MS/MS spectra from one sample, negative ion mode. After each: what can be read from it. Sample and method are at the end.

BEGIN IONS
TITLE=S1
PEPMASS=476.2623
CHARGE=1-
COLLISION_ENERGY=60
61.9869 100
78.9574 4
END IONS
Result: Ion formula probably C24H39NNaO7-. This ion alone may not settle the call. Eluted at 7.3 min.

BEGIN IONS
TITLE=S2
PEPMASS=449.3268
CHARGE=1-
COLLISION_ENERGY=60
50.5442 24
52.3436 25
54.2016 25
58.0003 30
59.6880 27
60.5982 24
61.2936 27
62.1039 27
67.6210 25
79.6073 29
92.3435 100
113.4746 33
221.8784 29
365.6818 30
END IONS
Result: Ion formula probably C27H45O5-. This scan alone may not settle the call. Some main peaks are unassigned, so the spectrum may be mixed. The spectrum may be mixed. Eluted at 7.6 min.

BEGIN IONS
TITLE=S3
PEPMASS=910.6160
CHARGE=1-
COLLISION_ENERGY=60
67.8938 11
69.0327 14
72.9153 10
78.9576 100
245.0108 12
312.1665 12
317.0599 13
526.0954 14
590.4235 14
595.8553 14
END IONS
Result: Ion formula probably C50H89NO11P-. This scan alone may not settle the call. Some main peaks are unassigned, so the spectrum may be mixed. Eluted at 7.3 min.

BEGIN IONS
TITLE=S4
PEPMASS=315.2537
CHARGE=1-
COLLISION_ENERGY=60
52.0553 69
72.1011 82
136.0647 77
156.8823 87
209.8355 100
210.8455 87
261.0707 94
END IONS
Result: Ion formula probably C18H35O4-. Some main peaks are unassigned, so the spectrum may be mixed. Eluted at 7.3 min.

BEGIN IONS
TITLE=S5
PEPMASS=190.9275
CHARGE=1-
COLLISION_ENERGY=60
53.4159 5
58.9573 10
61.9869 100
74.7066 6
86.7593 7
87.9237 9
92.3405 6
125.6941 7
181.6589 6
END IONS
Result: Likely inorganic or metal-containing ion. Confidence 0.80. Eluted at 7.3 min.

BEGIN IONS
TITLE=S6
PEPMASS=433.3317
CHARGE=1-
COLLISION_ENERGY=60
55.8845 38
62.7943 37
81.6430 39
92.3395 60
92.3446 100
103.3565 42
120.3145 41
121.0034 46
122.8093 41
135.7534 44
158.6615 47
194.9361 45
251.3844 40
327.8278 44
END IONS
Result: Ion formula probably C27H45O4-. This scan alone may not settle the call. Some main peaks are unassigned, so the spectrum may be mixed. Eluted at 7.5 min.

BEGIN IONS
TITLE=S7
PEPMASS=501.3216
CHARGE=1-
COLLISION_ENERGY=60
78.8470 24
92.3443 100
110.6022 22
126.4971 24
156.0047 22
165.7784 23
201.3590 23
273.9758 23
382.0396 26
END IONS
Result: Ion formula probably C30H45O6-. This ion alone may not settle the call. Some main peaks are unassigned, so the spectrum may be mixed. Eluted at 7.5 min.

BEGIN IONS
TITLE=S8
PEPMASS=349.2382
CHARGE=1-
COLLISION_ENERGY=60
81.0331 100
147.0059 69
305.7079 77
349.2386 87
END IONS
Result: Composition C21H33O4-; not identified further. Eluted at 7.6 min.

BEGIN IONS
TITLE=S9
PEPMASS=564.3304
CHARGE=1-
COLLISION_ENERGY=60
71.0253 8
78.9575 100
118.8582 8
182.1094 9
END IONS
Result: Ion formula probably C27H51NO9P-. Some main peaks are unassigned, so the spectrum may be mixed. Eluted at 7.3 min.

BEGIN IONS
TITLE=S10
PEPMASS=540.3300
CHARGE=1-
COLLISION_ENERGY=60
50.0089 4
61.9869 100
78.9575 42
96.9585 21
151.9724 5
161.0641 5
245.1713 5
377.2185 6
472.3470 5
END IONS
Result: Composition C25H51NO9P-; not identified further. This scan alone may not settle the call. Eluted at 7.5 min.

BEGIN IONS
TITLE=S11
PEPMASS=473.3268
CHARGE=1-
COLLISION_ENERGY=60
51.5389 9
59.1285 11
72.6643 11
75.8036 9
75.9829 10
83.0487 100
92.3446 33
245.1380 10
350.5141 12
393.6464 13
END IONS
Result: Ion formula probably C29H45O5-. This ion alone may not settle the call. Some main peaks are unassigned, so the spectrum may be mixed. Eluted at 7.4 min.

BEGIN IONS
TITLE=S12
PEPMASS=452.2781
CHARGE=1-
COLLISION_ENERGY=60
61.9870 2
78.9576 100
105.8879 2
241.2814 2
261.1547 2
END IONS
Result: Ion formula probably C21H43NO7P-. Eluted at 7.6 min.

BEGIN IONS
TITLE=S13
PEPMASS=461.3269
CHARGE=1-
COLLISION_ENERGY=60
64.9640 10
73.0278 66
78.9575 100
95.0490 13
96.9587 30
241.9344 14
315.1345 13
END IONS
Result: Ion formula probably C28H45O5-. This ion alone may not settle the call. Some main peaks are unassigned, so the spectrum may be mixed. Eluted at 7.6 min.

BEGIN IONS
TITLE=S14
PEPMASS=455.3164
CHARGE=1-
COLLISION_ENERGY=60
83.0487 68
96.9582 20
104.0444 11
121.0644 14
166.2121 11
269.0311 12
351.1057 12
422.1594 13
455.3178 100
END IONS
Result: Ion formula probably C29H43O4-. Some main peaks are unassigned, so the spectrum may be mixed. Eluted at 7.4 min.

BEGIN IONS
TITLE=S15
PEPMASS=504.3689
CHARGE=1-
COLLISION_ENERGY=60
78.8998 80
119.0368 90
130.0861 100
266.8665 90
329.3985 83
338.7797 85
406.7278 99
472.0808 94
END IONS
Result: Ion formula probably C30H50NO5-. This scan alone may not settle the call. Some main peaks are unassigned, so the spectrum may be mixed. Eluted at 7.5 min.

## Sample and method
Organism or sample type: Rattus norvegicus
Acquired on: Thermo Q Exactive Orbitrap
Material: feces
Dose: 0.315 g/kg body weight
Health: CCl4-induced liver fibrosis
Time: 2 weeks
Treatment: Rhododendron molle extract
This injection: concentration: 0.315g/kg (body weight)
Title: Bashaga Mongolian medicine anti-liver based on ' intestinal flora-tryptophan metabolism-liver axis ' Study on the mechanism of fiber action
